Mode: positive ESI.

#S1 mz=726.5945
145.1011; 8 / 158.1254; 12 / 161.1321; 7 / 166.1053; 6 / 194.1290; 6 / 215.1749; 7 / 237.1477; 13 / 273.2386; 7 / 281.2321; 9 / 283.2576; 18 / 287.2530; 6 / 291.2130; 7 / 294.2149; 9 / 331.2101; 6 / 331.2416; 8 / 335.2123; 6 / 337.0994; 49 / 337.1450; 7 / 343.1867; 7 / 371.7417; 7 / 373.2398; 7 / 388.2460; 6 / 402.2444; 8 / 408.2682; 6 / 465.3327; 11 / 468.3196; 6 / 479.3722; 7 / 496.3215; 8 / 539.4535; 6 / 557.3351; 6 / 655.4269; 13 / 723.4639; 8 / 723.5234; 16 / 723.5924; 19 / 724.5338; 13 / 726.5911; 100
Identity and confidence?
Low-mass fragments fit 161.1321 C12H17+, 145.1011 C11H13+. Formula: undetermined. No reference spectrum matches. It comes off at 616 s.

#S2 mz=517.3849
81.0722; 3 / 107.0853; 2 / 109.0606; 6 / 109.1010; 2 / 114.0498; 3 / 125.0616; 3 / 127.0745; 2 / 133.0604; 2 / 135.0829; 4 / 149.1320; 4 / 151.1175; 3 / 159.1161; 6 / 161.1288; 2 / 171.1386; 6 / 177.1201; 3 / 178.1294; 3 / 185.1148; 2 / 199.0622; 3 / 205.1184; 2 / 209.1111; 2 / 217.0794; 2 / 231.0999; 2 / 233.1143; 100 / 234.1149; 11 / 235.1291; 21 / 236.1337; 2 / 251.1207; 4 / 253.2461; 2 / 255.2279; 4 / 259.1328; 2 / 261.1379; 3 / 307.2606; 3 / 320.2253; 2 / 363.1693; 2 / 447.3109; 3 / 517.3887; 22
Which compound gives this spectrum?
Ion formula probably C30H54NaO5+. This ion alone may not settle the call. Estimated probability 0.75. It comes off at 618 s.
Annotated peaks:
159.1161 C12H15+
233.1143 C12H18NaO3+
235.1291 C12H20NaO3+
517.3887 precursor

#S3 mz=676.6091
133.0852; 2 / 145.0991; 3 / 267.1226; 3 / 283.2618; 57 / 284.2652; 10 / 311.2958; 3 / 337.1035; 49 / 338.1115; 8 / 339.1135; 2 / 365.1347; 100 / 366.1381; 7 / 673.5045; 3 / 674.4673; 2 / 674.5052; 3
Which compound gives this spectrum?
Ion formula probably C39H82NO7+. It comes off at 619 s.

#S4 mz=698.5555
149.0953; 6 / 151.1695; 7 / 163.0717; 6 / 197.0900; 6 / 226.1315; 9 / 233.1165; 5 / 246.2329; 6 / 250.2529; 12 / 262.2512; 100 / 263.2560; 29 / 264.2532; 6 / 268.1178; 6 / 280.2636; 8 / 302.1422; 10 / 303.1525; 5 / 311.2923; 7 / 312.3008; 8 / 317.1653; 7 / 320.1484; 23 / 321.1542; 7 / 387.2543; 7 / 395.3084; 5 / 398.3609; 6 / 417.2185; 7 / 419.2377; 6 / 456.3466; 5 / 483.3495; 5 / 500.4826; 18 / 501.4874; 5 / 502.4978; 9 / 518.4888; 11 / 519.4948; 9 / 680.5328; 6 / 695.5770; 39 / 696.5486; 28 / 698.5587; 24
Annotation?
Likely the lipid HexCer 34:2;O2 (C40H75NO8, [M+H]+). Estimated probability 0.74. It comes off at 620 s.
Annotated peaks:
149.0953 C10H13O+
233.1165 C14H17O3+
250.2529 C17H32N+
262.2512 C18H32N+
268.1178 C13H18NO5+
280.2636 C18H34NO+
311.2923 C20H39O2+
320.1484 C17H22NO5+
398.3609 C24H48NO3+
500.4826 C34H62NO+
502.4978 C34H64NO+
698.5587 precursor

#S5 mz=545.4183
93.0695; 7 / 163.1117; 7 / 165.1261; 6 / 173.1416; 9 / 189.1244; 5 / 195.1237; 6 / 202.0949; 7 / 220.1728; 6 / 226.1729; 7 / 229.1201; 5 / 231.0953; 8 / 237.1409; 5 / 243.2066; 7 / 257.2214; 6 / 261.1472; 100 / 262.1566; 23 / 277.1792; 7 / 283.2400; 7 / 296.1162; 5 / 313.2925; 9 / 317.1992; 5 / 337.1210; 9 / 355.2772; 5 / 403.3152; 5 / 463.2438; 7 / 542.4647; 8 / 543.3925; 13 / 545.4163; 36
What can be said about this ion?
Ion formula probably C34H57O5+. Estimated probability 0.56. It comes off at 628 s.
Annotated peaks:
93.0695 C7H9+
163.1117 C11H15O+
165.1261 C11H17O+
261.1472 C16H21O3+
262.1566 C16H22O3+•
277.1792 C17H25O3+
283.2400 C21H31+
545.4163 precursor

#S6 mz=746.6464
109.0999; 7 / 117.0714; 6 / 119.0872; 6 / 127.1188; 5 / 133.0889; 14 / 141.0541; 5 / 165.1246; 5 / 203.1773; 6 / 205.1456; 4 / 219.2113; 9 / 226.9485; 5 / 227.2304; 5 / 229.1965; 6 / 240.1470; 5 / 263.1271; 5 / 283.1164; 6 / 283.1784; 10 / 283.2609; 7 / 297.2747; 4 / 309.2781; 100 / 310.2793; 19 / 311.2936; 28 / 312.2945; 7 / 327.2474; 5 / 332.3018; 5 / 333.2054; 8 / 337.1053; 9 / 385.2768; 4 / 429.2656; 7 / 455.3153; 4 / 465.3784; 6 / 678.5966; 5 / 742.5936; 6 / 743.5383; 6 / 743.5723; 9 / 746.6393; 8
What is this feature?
Ion formula probably C43H88NO8+. This ion alone may not settle the call. Estimated probability 0.51. It comes off at 630 s.
Annotated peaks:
109.0999 C8H13+
141.0541 C7H9O3+
263.1271 C15H19O4+
283.1784 C15H25NO4+•
283.2609 C18H35O2+
309.2781 C20H37O2+
311.2936 C20H39O2+
333.2054 C20H29O4+
465.3784 C25H53O7+

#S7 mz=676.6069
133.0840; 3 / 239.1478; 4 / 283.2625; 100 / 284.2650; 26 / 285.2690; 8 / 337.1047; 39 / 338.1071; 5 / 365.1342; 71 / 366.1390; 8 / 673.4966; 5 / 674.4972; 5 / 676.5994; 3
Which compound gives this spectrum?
Likely CCCCCCCCCCCCCCCC(=O)OCCOCCOCCOCCOCCOCCCCCCCCCCCCC or a close isomer (C39H78O7, [M+NH4]+). It comes off at 631 s.

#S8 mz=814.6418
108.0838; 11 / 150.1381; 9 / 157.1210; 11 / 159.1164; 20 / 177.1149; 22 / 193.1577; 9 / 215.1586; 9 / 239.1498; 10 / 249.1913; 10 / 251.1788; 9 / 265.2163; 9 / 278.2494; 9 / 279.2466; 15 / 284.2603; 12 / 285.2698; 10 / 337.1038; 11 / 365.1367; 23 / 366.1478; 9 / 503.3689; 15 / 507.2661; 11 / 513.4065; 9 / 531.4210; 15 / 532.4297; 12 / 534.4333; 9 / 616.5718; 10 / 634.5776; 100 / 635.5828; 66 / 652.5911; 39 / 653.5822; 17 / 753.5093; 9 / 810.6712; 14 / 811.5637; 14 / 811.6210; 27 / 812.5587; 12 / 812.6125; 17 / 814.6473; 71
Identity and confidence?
Mass differences fit C6H10O5 to 652.5911, C6H12O6 to 634.5776. Low-mass fragments fit 159.1164 C12H15+. Formula: undetermined. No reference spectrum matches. It comes off at 635 s.

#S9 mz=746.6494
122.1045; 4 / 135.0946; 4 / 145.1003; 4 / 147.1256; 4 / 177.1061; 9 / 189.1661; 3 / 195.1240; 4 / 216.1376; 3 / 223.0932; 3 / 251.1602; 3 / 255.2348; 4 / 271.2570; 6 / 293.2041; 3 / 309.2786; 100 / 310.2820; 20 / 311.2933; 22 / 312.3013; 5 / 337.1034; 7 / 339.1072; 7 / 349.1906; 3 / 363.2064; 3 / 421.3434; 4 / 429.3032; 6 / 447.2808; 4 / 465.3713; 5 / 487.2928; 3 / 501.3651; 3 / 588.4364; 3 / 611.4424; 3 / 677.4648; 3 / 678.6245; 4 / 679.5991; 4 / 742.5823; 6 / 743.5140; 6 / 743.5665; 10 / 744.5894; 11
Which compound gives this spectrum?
Ion formula probably C43H88NO8+. This ion alone may not settle the call. Estimated probability 0.64. It comes off at 635 s.
Annotated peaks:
309.2786 C20H37O2+
311.2933 C20H39O2+

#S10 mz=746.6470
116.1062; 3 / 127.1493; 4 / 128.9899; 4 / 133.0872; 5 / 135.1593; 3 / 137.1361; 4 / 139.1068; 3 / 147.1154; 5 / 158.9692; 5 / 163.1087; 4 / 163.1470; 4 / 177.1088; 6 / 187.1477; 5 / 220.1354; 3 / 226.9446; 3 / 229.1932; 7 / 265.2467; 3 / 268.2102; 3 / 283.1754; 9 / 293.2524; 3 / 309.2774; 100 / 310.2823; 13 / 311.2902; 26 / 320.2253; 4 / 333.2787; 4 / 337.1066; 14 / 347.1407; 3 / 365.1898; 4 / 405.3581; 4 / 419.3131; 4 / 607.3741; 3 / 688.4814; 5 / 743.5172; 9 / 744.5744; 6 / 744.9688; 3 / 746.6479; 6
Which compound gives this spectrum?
Ion formula probably C43H88NO8+. This ion alone may not settle the call. Estimated probability 0.63. It comes off at 636 s.
Annotated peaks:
187.1477 C14H19+
283.1754 C12H27O7+
309.2774 C20H37O2+
746.6479 precursor

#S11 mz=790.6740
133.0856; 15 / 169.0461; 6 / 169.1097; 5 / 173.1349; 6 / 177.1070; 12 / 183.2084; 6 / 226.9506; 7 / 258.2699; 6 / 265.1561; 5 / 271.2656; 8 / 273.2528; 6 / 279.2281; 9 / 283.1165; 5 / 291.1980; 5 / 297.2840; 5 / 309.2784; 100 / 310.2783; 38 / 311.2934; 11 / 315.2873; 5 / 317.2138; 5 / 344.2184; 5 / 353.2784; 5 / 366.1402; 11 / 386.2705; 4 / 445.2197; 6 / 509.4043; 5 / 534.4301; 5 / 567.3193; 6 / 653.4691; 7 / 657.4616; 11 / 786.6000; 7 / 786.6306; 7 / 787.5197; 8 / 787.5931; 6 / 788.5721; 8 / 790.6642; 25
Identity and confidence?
Ion formula probably C45H92NO9+. This scan alone may not settle the call. Estimated probability 0.71. It comes off at 636 s.
Annotated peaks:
283.1165 C14H19O6+
309.2784 C20H37O2+
311.2934 C20H39O2+
315.2873 C19H39O3+
509.4043 C27H57O8+

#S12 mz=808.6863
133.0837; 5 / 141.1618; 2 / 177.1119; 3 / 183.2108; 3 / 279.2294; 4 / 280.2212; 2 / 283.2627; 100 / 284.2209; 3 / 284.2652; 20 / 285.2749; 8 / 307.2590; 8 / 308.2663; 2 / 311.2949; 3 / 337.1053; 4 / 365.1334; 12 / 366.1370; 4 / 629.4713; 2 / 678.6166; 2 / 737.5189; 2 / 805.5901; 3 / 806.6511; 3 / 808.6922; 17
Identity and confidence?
Ion formula probably C45H94NO10+. Estimated probability 0.59. It comes off at 639 s.
Annotated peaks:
283.2627 C18H35O2+
808.6922 precursor
Possible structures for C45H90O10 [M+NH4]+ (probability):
CCCCCCCCCCCCCCCC(=O)OCCOCCOCCOCCOCCOCCOCCOCCOCCCCCCCCCCCCC, p=48%
something else, p=52%

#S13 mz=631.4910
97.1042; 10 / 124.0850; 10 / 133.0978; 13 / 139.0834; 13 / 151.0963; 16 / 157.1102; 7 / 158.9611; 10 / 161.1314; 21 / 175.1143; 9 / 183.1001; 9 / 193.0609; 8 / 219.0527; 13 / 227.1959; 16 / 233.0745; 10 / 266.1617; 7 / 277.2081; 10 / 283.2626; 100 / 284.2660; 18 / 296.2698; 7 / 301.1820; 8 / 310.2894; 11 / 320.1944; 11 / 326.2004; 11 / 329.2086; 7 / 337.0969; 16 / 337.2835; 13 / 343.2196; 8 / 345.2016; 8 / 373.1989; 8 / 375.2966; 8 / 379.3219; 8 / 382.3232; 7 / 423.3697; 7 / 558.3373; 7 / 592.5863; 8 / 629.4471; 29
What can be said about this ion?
Ion formula probably C39H67O6+. This scan alone may not settle the call. It comes off at 639 s.

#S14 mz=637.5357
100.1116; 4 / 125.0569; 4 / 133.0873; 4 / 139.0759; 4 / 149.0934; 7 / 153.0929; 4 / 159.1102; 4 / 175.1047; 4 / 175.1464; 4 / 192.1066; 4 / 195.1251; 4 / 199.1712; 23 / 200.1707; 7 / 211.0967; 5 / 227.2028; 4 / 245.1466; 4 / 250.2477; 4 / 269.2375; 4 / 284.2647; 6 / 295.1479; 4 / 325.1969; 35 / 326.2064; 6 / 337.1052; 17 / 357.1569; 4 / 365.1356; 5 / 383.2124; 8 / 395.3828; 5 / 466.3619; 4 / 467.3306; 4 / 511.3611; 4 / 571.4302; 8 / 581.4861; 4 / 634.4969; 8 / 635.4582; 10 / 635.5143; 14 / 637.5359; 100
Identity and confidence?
Ion formula probably C39H73O6+. This scan alone may not settle the call. It comes off at 642 s.

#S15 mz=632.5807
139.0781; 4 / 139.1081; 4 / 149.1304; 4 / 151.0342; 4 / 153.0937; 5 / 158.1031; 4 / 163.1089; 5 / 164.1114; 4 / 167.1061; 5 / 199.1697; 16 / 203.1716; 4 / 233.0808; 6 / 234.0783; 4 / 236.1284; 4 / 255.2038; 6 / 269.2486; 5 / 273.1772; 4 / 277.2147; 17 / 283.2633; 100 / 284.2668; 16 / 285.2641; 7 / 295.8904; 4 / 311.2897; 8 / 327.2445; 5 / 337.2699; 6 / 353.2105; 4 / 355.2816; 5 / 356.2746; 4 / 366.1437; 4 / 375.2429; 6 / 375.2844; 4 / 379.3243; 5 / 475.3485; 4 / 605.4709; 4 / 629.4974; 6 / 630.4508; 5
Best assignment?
Likely formula C37H74O6 ([M+NH4]+, ion C37H78NO6+). Likely class: Fatty Acyls. This scan alone may not settle the call. Estimated probability 0.90. It comes off at 642 s.
Annotated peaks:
167.1061 C10H15O2+
199.1697 C12H23O2+
277.2147 C18H29O2+
283.2633 C18H35O2+
Possible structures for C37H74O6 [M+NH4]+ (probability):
CCCCCCCCCCCCCCCC(=O)OCCOCCOCCOCCOCCCCCCCCCCCCC, p=45%
something else, p=55%

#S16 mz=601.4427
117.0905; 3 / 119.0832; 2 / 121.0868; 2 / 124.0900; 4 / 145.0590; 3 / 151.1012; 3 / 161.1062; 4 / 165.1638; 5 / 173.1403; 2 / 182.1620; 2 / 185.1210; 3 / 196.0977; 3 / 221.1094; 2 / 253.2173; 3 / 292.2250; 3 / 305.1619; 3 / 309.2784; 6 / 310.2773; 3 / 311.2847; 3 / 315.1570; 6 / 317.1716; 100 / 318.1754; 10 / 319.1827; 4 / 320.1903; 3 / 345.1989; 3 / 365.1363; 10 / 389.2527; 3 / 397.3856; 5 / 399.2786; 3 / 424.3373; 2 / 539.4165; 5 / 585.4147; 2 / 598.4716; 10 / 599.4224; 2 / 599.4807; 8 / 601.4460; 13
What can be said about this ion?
Ion formula probably C37H61O6+. This scan alone may not settle the call. It comes off at 645 s.

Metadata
Sample origin: Homo sapiens
Instrument: maXis
Study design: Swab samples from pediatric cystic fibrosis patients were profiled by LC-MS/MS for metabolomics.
Sample metadata: clinical group: pediatric cystic fibrosis; method: maXis LC-MS/MS
Title: Pediatric CF samples
Tags: Cystic fibrosis, pediatric
